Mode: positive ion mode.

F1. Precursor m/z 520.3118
95.0844(6) [C7H11+]
104.1047(8)
107.0842(6) [C8H11+]
119.0852(12) [C9H11+]
121.1013(5) [C9H13+]
133.0997(12) [C10H13+]
147.1162(13) [C11H15+]
148.1180(6)
161.1248(6)
184.0725(18) [C9H12O4+•]
203.1781(100) [C15H23+]
204.1832(14)
263.1975(5) [C17H27O2+]
383.2448(5)
403.2412(6)
443.2631(29) [C23H39O8+ (loss of C2H7NO2)]
444.2706(7)
465.2510(8)
Ion formula C25H46NO10+; adduct and structure open. A better scan would help confirm this. Retention time: 362 s.

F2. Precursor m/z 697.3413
89.0584(4) [C4H9O2+]
147.1145(3)
173.1312(3) [C13H17+]
199.1470(4) [C15H19+]
255.2126(6)
397.2363(6)
457.2570(10)
458.2601(4)
517.2793(9) [C22H45O13+ (loss of C11H9NaO)]
518.2786(4) [C27H43NaO8+•]
577.2976(18)
578.3022(5)
635.3413(7)
636.3361(3)
637.3209(33) [C33H49O12+ (loss of H5NaO2)]
638.3207(7) [C31H51NaO12+•]
695.3625(20)
697.3404(100) [C33H54NaO14+ precursor]
Ion formula probably C33H54NaO14+. A better scan would help confirm this. Retention time: 362 s.

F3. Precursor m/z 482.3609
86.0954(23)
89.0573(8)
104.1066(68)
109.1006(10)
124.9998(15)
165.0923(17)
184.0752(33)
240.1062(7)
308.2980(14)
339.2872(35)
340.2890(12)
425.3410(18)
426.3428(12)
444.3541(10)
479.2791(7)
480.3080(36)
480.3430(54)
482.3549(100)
Likely the lipid LPC O-16:0 (C24H52NO6P, [M+H]+). Retention time: 360 s.

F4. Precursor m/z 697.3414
119.0849(3) [C9H11+]
133.0831(3)
143.0854(3) [C11H11+]
171.1155(5) [C13H15+]
173.1332(4)
177.1107(4)
255.2112(4)
397.2340(7) [C23H34NaO4+]
457.2578(10)
517.2780(9) [C27H42NaO8+ (loss of C6H12O6)]
518.2871(4)
577.2980(13)
578.3063(4)
635.3413(4)
637.3188(20)
638.3243(10)
695.3676(15)
697.3424(100) [C33H54NaO14+ precursor]
Ion formula probably C33H54NaO14+. A better scan would help confirm this. Retention time: 362 s.

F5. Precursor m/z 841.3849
131.0663(10)
132.0842(6)
133.0997(7) [C10H13+]
157.0981(6)
167.0834(6)
184.1205(6)
239.1817(7)
339.2320(10)
539.2973(7)
541.2886(6)
601.2944(9)
719.3517(7)
721.3571(7)
779.3853(14) [C40H52N8NaO7+ (loss of CH2O3)]
781.3665(36) [C41H49N8O8+ (loss of H5NaO2)]
782.3605(7) [C40H51N6NaO9+•]
839.4040(35)
841.3870(100) [C41H54N8NaO10+ precursor]
Ion formula probably C41H54N8NaO10+. A better scan would help confirm this. Retention time: 360 s.

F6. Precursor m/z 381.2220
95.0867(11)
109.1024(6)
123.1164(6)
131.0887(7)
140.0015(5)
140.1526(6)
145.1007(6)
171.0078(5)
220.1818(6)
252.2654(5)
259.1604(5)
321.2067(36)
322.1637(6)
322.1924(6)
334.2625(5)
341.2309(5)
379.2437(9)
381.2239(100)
Ion formula probably C19H34NaO6+. A better scan would help confirm this. Retention time: 364 s.

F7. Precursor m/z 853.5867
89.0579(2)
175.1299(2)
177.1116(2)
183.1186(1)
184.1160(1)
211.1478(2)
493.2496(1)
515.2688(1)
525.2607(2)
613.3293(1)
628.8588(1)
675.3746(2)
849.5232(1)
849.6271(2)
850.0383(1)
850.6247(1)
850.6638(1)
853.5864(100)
Ion formula probably C42H86NaO15+. This ion alone may not settle the call. Retention time: 363 s.

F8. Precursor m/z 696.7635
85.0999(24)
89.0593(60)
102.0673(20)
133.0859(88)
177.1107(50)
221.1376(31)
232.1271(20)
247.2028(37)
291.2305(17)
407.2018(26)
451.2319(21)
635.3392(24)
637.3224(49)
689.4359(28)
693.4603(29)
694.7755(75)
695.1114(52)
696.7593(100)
Low-mass fragments fit 133.0859 C6H13O3+, 89.0593 C4H9O2+, 85.0999 C6H13+. Commonly read as 133.0859 (polyethylene glycol unit), 89.0593 (polyethylene glycol unit), though other structures fit. Retention time: 366 s.

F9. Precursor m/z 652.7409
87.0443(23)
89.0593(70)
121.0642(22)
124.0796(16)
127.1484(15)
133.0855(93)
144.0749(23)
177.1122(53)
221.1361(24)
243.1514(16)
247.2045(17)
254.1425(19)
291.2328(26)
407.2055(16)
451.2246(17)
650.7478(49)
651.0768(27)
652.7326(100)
Low-mass fragments fit 144.0749 C5H10N3O2+, 127.1484 C9H19+, 89.0593 C4H9O2+, 87.0443 C4H7O2+. Commonly read as 89.0593 (polyethylene glycol unit), though other structures fit. Retention time: 366 s.

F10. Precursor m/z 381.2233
95.0853(2) [C7H11+]
124.0772(2)
131.0886(1)
169.1542(2)
171.1431(2)
179.1812(3)
203.1806(2)
261.1844(2) [C17H25O2+ (loss of C2H9NaO4)]
262.2531(2)
319.2113(1) [C16H31O6+ (loss of C3H3Na)]
321.2049(26) [C19H29O4+ (loss of H5NaO2)]
322.2092(5)
359.2174(2)
362.2078(2)
365.2440(2)
379.2022(2)
379.2540(1)
381.2233(100) [C19H34NaO6+ precursor]
Ion formula probably C19H34NaO6+. Retention time: 363 s.

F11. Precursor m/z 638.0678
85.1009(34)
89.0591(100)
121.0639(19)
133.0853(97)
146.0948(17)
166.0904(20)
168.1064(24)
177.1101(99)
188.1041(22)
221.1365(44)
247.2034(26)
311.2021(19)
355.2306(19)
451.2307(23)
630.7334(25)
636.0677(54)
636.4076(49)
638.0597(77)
Low-mass fragments fit 89.0591 C4H9O2+, 85.1009 C6H13+. Commonly read as 89.0591 (polyethylene glycol unit), though other structures fit. Retention time: 366 s.

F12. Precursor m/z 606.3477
89.0582(26) [C4H9O2+]
133.0975(43)
135.1172(33) [C10H15+]
147.1132(29)
159.1149(57) [C12H15+]
173.1331(36)
177.1119(33)
229.1938(100) [C17H25+]
289.2138(83) [C19H29O2+]
409.2513(36)
469.2763(87) [C25H41O8+ (loss of C4H11NO4)]
529.2954(89) [C27H45O10+ (loss of C2H7NO2)]
530.3047(36) [C27H46O10+•]
549.2991(26)
551.2783(28)
603.4095(62)
604.4052(28)
606.3500(41) [C29H52NO12+ precursor]
Ion formula probably C29H52NO12+. This ion alone may not settle the call. Retention time: 357 s.

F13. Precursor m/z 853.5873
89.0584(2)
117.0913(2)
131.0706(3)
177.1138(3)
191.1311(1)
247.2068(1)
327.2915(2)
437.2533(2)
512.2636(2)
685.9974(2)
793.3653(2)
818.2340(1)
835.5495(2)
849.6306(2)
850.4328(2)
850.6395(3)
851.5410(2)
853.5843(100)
Ion formula probably C42H86NaO15+. This ion alone may not settle the call. Retention time: 364 s.

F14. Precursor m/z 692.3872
89.0600(32) [C4H9O2+]
131.0841(21) [C10H11+]
133.0851(50) [C6H13O3+]
147.1148(37) [C11H15+]
157.0945(20)
173.1344(22)
177.1108(21)
185.1300(34) [C14H17+]
255.2090(74) [C19H27+]
375.2565(23)
457.2474(22)
555.3150(28) [C29H47O10+ (loss of C4H11NO4)]
577.2939(40) [C31H45O10+ (loss of C2H13NO4)]
615.3375(100) [C31H51O12+ (loss of C2H7NO2)]
616.3442(43) [C31H52O12+•]
635.3393(48)
637.3218(39) [C29H51NO14+•]
692.3842(37) [C33H58NO14+ precursor]
Ion formula probably C33H58NO14+. A better scan would help confirm this. Retention time: 362 s.

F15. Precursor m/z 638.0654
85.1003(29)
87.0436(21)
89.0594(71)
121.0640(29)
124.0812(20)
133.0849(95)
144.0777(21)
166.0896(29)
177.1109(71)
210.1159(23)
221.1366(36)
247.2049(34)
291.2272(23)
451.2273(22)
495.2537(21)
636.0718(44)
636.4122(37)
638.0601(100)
Low-mass fragments fit 89.0594 C4H9O2+, 87.0436 C4H7O2+, 85.1003 C6H13+. Commonly read as 89.0594 (polyethylene glycol unit), though other structures fit. Retention time: 367 s.

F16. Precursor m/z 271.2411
95.0855(6) [C7H11+ (loss of C13H20)]
105.0686(5) [C8H9+ (loss of C12H22)]
107.0847(5) [C8H11+ (loss of C12H20)]
109.1001(6) [C8H13+ (loss of C12H18)]
119.0858(10) [C9H11+ (loss of C11H20)]
121.1003(10) [C9H13+ (loss of C11H18)]
123.1156(4) [C9H15+ (loss of C11H16)]
147.1129(7)
149.1283(6)
159.1148(7) [C12H15+ (loss of C8H16)]
161.1310(10) [C12H17+ (loss of C8H14)]
163.1481(9) [C12H19+ (loss of C8H12)]
175.1474(6) [C13H19+ (loss of C7H12)]
189.1629(6) [C14H21+ (loss of C6H10)]
201.1631(7) [C15H21+ (loss of C5H10)]
215.1784(10) [C16H23+ (loss of C4H8)]
230.2486(21)
271.2408(100) [C20H31+ precursor]
Ion formula C20H31+; adduct and structure open. Retention time: 359 s.

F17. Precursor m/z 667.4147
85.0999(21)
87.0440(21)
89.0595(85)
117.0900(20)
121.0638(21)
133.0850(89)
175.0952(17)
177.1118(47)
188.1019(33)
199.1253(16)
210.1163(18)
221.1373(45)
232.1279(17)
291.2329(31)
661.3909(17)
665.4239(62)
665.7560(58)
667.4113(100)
Low-mass fragments fit 89.0595 C4H9O2+, 87.0440 C4H7O2+, 85.0999 C6H13+. Commonly read as 89.0595 (polyethylene glycol unit), though other structures fit. Retention time: 366 s.

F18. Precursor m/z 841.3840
147.1151(3) [C11H15+]
167.0855(3) [C13H11+]
171.1182(4)
195.1170(4) [C15H15+]
279.2108(12)
280.2152(4)
339.2353(5)
399.2556(4)
481.2509(6)
502.3024(6)
601.3024(5)
661.3207(4)
721.3364(6)
722.3499(4)
781.3609(19)
782.3704(8)
839.4021(20)
841.3860(100) [C41H54N8NaO10+ precursor]
Ion formula probably C41H54N8NaO10+. A better scan would help confirm this. Retention time: 358 s.

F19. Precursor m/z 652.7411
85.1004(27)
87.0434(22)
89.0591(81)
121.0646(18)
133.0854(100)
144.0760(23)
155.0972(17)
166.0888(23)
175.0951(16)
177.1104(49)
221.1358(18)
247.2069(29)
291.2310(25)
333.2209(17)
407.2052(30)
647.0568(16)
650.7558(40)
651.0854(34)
Low-mass fragments fit 89.0591 C4H9O2+, 87.0434 C4H7O2+, 85.1004 C6H13+. Commonly read as 89.0591 (polyethylene glycol unit), though other structures fit. Retention time: 365 s.

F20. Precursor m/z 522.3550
95.0836(5)
104.1080(17)
105.1094(4)
119.0856(5) [C9H11+]
124.9975(4)
184.0717(61) [C5H15NO4P+]
185.0740(7)
203.1783(35) [C15H23+]
204.1830(9)
340.2924(4)
383.2316(4)
403.2396(3)
443.2666(8)
463.2646(5)
464.2632(4)
465.2425(8)
504.3376(4)
522.3538(100) [C26H53NO7P+ precursor]
Ion formula C26H53NO7P+; adduct and structure open. A better scan would help confirm this. Retention time: 360 s.

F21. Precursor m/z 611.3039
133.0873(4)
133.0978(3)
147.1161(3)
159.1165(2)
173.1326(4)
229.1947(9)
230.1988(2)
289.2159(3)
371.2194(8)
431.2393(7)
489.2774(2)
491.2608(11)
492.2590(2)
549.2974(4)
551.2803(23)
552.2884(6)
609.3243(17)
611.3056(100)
Precursor loses C2H4O2 to 551.2803, C6H12O6 to 431.2393. Low-mass fragments fit 173.1326 C13H17+, 159.1165 C12H15+, 147.1161 C11H15+. Retention time: 357 s.

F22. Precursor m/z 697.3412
89.0586(4) [C4H9O2+]
93.0704(3) [C7H9+]
133.0843(7) [C6H13O3+]
145.1014(3) [C11H13+]
255.2072(3)
315.2335(3)
397.2364(6)
457.2571(5)
517.2797(6) [C22H45O13+ (loss of C11H9NaO)]
575.3151(3)
577.2970(12)
578.3001(4)
579.3090(3)
635.3358(5) [C32H52NaO11+ (loss of CH2O3)]
637.3175(24)
638.3213(8)
695.3613(18)
697.3405(100) [C33H54NaO14+ precursor]
Ion formula probably C33H54NaO14+. A better scan would help confirm this. Retention time: 363 s.

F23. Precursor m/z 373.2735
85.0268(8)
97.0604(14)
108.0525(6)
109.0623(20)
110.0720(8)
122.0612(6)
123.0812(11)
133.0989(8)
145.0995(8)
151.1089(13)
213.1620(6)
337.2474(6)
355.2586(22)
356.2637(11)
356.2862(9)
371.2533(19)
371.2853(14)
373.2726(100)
Ion formula C24H37O3+; adduct and structure open. Retention time: 358 s.

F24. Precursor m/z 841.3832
133.0876(4)
171.1160(4) [C13H15+]
279.2103(9)
280.2126(6) [C14H26N5O+]
339.2306(9)
459.2788(4)
502.2914(22)
503.2920(4)
541.2744(7)
601.3004(5)
661.3193(7)
721.3371(10)
779.3879(6)
781.3574(31) [C39H50N8NaO8+ (loss of C2H4O2)]
782.3683(10)
837.4538(4)
839.4073(26)
841.3844(100) [C41H54N8NaO10+ precursor]
Ion formula probably C41H54N8NaO10+. A better scan would help confirm this. Retention time: 357 s.

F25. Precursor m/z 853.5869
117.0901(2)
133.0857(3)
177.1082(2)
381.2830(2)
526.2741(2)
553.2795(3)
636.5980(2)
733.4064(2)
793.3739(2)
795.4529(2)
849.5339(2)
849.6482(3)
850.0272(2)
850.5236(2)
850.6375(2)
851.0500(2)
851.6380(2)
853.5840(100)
Ion formula probably C42H86NaO15+. This ion alone may not settle the call. Retention time: 362 s.

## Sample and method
Species: Homo sapiens
Instrument: maXis
Study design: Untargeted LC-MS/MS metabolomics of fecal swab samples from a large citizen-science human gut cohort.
Material: feces
Clinical group: unhealthy (not otherwise specified)
Extract: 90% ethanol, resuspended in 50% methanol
Data set: AmericanGut3K dataset
Keywords: Fecal
